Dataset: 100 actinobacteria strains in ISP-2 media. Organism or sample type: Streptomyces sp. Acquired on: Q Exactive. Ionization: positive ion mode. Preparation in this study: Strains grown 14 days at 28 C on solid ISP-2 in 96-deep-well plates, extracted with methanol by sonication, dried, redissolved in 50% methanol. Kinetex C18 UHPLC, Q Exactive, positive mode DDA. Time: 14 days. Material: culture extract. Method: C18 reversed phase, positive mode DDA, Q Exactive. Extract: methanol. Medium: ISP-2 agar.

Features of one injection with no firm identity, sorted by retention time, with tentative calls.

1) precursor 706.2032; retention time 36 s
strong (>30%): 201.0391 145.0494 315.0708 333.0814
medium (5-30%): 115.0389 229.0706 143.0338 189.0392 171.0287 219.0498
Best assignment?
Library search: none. Formula candidates: C25H40NO22+ (95% of fragment height). If C25H40NO22+: peaks explained: 333.0814 C13H17O10+, 315.0708 C13H15O9+, 229.0706 C10H13O6+, 219.0498 C8H11O7+, 201.0391 C8H9O6+, 189.0392 C7H9O6+, 171.0287 C7H7O5+, 145.0494 C6H9O4+, 143.0338 C6H7O4+, 115.0389 C5H7O3+.

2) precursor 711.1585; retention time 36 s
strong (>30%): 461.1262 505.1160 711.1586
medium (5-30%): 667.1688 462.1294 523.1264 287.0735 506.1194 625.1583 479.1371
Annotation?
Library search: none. Formula candidates: C22H35N2O24+ (95% of fragment height). Neutral losses: CO2 to 667.1688.

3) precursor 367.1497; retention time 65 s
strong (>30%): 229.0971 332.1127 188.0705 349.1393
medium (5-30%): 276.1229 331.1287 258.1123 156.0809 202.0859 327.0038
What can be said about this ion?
Likely 1-beta-D-Glucopyranosyl-L-tryptophan, NC(Cc1cn(C2OC(CO)C(O)C(O)C2O)c2ccccc12)C(=O)O or a close isomer (C17H22N2O7, [M+H]+). (p = 0.84).
Possible structures for C17H22N2O7 [M+H]+ (probability): Tryptophan 2-C-mannoside, NC(Cc1c(C2OC(CO)C(O)C(O)C2O)[nH]c2ccccc12)C(=O)O, p=0.30 | 1-beta-D-Glucopyranosyl-L-tryptophan, NC(Cc1cn(C2OC(CO)C(O)C(O)C2O)c2ccccc12)C(=O)O, p=0.22 | O=C(O)C1Cc2c([nH]c3ccccc23)C(C(O)C(O)C(O)C(O)CO)N1, p=0.03 | something else, p=0.45
Assigned peaks: 156.0809 C11H10N+ | 188.0705 C11H10NO2+ loss of C6H13NO5 | 202.0859 C12H12NO2+ loss of C5H11NO5 | 229.0971 C13H13N2O2+ loss of C4H10O5 | 258.1123 C15H16NO3+ loss of C2H7NO4 | 276.1229 C15H18NO4+ loss of C2H5NO3 | 331.1287 C17H19N2O5+ loss of 2 H2O | 332.1127 C17H18NO6+ loss of H2O + NH3 | 349.1393 C17H21N2O6+ loss of H2O

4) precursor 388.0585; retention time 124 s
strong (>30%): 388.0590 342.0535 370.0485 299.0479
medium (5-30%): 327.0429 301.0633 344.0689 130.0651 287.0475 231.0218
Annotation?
Tentative composition C19H15ClNO6+. (p = 0.71).
Assigned peaks: 130.0651 C9H8N+ | 231.0218 C13H8ClO2+ loss of C6H7NO4 | 287.0475 C16H12ClO3+ loss of C3H3NO3 | 299.0479 C17H12ClO3+ loss of C2H3NO3 | 301.0633 C17H14ClO3+ loss of C2HNO3 | 327.0429 C18H12ClO4+ loss of CH3NO2 | 342.0535 C18H13ClNO4+ loss of CH2O2 | 344.0689 C18H15ClNO4+ loss of CO2 | 370.0485 C19H13ClNO5+ loss of H2O | 388.0590 precursor

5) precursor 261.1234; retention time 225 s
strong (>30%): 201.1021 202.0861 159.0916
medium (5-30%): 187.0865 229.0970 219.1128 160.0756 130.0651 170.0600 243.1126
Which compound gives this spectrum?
[M+H]+ of C14H16N2O3; best candidate, uncertain: methyl (2S)-2-acetamido-3-(1H-indol-3-yl)propanoate, COC(=O)C(Cc1c[nH]c2ccccc12)NC(C)=O. Likely class: Carboxylic acids and derivatives. (p = 0.66).
Possible structures for C14H16N2O3 [M+H]+ (probability): methyl (2S)-2-acetamido-3-(1H-indol-3-yl)propanoate, COC(=O)C(Cc1c[nH]c2ccccc12)NC(C)=O, p=0.66 | N-acetyl-N-[2-(5-hydroxy-1H-indol-3-yl)ethyl]acetamide, CC(=O)N(CCc1c[nH]c2ccc(O)cc12)C(C)=O, p=0.06 | something else, p=0.28
Assigned peaks: 130.0651 C9H8N+ loss of C5H9NO3 | 159.0916 C10H11N2+ loss of C4H6O3 | 160.0756 C10H10NO+ loss of C4H7NO2 | 170.0600 C11H8NO+ loss of C3H9NO2 | 187.0865 C11H11N2O+ loss of C3H6O2 | 201.1021 C12H13N2O+ loss of C2H4O2 | 202.0861 C12H12NO2+ loss of C2H5NO | 219.1128 C12H15N2O2+ loss of C2H2O | 229.0970 C13H13N2O2+ loss of CH4O | 243.1126 C14H15N2O2+ loss of H2O

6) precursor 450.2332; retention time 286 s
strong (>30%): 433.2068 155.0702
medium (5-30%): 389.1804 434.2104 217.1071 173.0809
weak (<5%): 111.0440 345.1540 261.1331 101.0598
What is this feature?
[M+NH4]+ of C20H32O10, probably 1,4,7,14,17,20-hexaoxacyclohexacosane-8,13,21,26-tetrone, O=C1CCCCC(=O)OCCOCCOC(=O)CCCCC(=O)OCCOCCO1. Likely class: Carboxylic acids and derivatives. (p = 0.73).
Possible structures for C20H32O10 [M+NH4]+ (probability): 1,4,7,14,17,20-hexaoxacyclohexacosane-8,13,21,26-tetrone, O=C1CCCCC(=O)OCCOCCOC(=O)CCCCC(=O)OCCOCCO1, p=0.73 | something else, p=0.27
Assigned peaks: 155.0702 C8H11O3+ | 173.0809 C8H13O4+ | 217.1071 C10H17O5+ | 389.1804 C18H29O9+ loss of C2H7NO | 433.2068 C20H33O10+ loss of NH3

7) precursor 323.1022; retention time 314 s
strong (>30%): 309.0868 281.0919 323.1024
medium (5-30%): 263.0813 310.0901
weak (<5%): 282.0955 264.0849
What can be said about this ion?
[M+H]+ of C18H14N2O4; best candidate, uncertain: COC(=O)c1cc2c([nH]c3ccccc32)c(-c2ccc(CO)o2)n1. (p = 0.63).
Possible structures for C18H14N2O4 [M+H]+ (probability): COC(=O)c1cc2c([nH]c3ccccc32)c(-c2ccc(CO)o2)n1, p=0.63 | something else, p=0.37
Assigned peaks: 263.0813 C16H11N2O2+ loss of C2H4O2 | 281.0919 C16H13N2O3+ loss of C2H2O | 309.0868 C17H13N2O4+ loss of CH2 | 323.1024 precursor

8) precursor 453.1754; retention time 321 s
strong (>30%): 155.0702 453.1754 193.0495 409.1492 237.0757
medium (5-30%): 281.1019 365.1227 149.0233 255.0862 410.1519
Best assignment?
Tentatively O=C1CCCCC(=O)OCCOCCOC(=O)c2cccc(c2)C(=O)OCCOCCO1 or a related isomer (C22H28O10, [M+H]+). Likely class: Carboxylic acids and derivatives. (p = 0.51).
Possible structures for C22H28O10 [M+H]+ (probability): O=C1CCCCC(=O)OCCOCCOC(=O)c2ccccc2C(=O)OCCOCCO1, p=0.30 | O=C1CCCCC(=O)OCCOCCOC(=O)c2cccc(c2)C(=O)OCCOCCO1, p=0.23 | O=C1CCCCC(=O)OCCOCCOC(=O)c2ccc(cc2)C(=O)OCCOCCO1 (in silico), p=0.03 | something else, p=0.44
Assigned peaks: 149.0233 C8H5O3+ | 155.0702 C8H11O3+ | 193.0495 C10H9O4+ | 237.0757 C12H13O5+ | 255.0862 C12H15O6+ loss of C10H14O4 | 281.1019 C14H17O6+ loss of C8H12O4 | 365.1227 C18H21O8+ loss of C4H8O2 | 409.1492 C20H25O9+ loss of C2H4O | 453.1754 precursor

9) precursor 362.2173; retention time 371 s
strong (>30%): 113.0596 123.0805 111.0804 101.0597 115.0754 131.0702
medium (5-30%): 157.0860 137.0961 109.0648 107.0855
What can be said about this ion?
Likely formula C17H28O7 ([M+NH4]+, ion C17H32NO7+). (p = 0.76).
Assigned peaks: 101.0597 C5H9O2+ | 107.0855 C8H11+ | 109.0648 C7H9O+ | 111.0804 C7H11O+ | 113.0596 C6H9O2+ | 115.0754 C6H11O2+ | 123.0805 C8H11O+ | 131.0702 C6H11O3+ | 137.0961 C9H13O+ | 157.0860 C8H13O3+

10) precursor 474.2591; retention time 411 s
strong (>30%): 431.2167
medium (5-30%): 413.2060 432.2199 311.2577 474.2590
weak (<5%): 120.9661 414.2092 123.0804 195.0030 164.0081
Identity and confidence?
Tentatively the lipid LPE 16:1 (C21H42NO7P, [M+Na]+). (p = 0.52).
Assigned peaks: 311.2577 C19H35O3+ loss of C2H7NNaO4P | 413.2060 C19H35NaO6P+ loss of C2H7NO | 431.2167 C19H37NaO7P+ loss of C2H5N | 474.2590 precursor

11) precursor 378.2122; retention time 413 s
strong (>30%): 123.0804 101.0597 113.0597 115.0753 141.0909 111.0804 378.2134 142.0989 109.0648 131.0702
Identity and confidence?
Tentative composition C17H32NO8+. (p = 0.58).
Assigned peaks: 101.0597 C5H9O2+ | 109.0648 C7H9O+ | 111.0804 C7H11O+ | 113.0597 C6H9O2+ | 115.0753 C6H11O2+ | 123.0804 C8H11O+ | 131.0702 C6H11O3+ | 141.0909 C8H13O2+ | 378.2134 precursor

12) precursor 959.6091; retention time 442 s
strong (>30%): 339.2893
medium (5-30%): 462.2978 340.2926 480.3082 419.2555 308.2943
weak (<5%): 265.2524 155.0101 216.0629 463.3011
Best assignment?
Tentative composition C46H93N2O14P2+. Likely class: Glycerophospholipids. (p = 0.78).
Assigned peaks: 265.2524 C18H33O+ | 308.2943 C20H38NO+ | 339.2893 C21H39O3+

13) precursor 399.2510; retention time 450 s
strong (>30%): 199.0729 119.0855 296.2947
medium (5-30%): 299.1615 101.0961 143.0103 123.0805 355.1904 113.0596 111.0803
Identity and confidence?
[M+H]+ of C18H39O7P, probably Tri(butoxyethyl)phosphate, CCCCOCCOP(=O)(OCCOCCCC)OCCOCCCC. (p = 0.88).
Possible structures for C18H39O7P [M+H]+ (probability): Tri(butoxyethyl)phosphate, CCCCOCCOP(=O)(OCCOCCCC)OCCOCCCC, p=0.88 | something else, p=0.12
Assigned peaks: 101.0961 C6H13O+ from *CCOCCCC | 111.0803 C7H11O+ | 113.0596 C6H9O2+ | 119.0855 C9H11+ | 123.0805 C8H11O+ | 143.0103 C2H8O5P+ | 199.0729 C6H16O5P+ | 299.1615 C12H28O6P+ from *OP(=O)(OCCOCCCC)OCCOCCCC

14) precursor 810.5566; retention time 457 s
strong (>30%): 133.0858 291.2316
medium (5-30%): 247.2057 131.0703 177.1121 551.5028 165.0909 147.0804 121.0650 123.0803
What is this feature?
Tentatively CCCCCCCCCc1ccc(OCCOCCOCCOCCOCCOCCOCCOCCOCCOCCOCCOCCOCCO)cc1 or a related isomer (C41H76O14, [M+NH4]+). Likely class: Phenol ethers. (p = 0.52).
Possible structures for C41H76O14 [M+NH4]+ (probability): CCCCCCCCCc1ccc(OCCOCCOCCOCCOCCOCCOCCOCCOCCOCCOCCOCCOCCO)cc1, p=0.38 | CCC(C)CCC(CC)c1ccc(OCCOCCOCCOCCOCCOCCOCCOCCOCCOCCOCCOCCOCCO)cc1, p=0.06 | CCCCCCC(C)(C)c1ccc(OCCOCCOCCOCCOCCOCCOCCOCCOCCOCCOCCOCCOCCO)cc1, p=0.05 | CCCCCC(C)(CC)c1ccc(OCCOCCOCCOCCOCCOCCOCCOCCOCCOCCOCCOCCOCCO)cc1, p=0.04 | something else, p=0.47
Assigned peaks: 121.0650 C8H9O+ | 123.0803 C8H11O+ | 131.0703 C6H11O3+ | 133.0858 C6H13O3+ | 147.0804 C10H11O+ | 165.0909 C10H13O2+ | 177.1121 C8H17O4+ | 247.2057 C17H27O+ | 291.2316 C19H31O2+ | 551.5028 C35H67O4+

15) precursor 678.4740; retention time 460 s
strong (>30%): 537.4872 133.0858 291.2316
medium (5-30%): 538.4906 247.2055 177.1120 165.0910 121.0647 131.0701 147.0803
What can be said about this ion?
Tentatively CCCCCCCCCc1ccc(OCCOCCOCCOCCOCCOCCOCCOCCOCCOCCO)cc1 or a related isomer (C35H64O11, [M+NH4]+). Likely class: Phenol ethers. (p = 0.52).
Possible structures for C35H64O11 [M+NH4]+ (probability): CCCCCCCCCc1ccc(OCCOCCOCCOCCOCCOCCOCCOCCOCCOCCO)cc1, p=0.20 | CCCCCC(C)(CC)c1ccc(OCCOCCOCCOCCOCCOCCOCCOCCOCCOCCO)cc1, p=0.03 | something else, p=0.77
Assigned peaks: 121.0647 C8H9O+ | 131.0701 C6H11O3+ | 133.0858 C6H13O3+ | 147.0803 C10H11O+ | 165.0910 C10H13O2+ | 177.1120 C8H17O4+ | 247.2055 C17H27O+ | 291.2316 C19H31O2+ | 537.4872 C34H65O4+ loss of CH3NO7
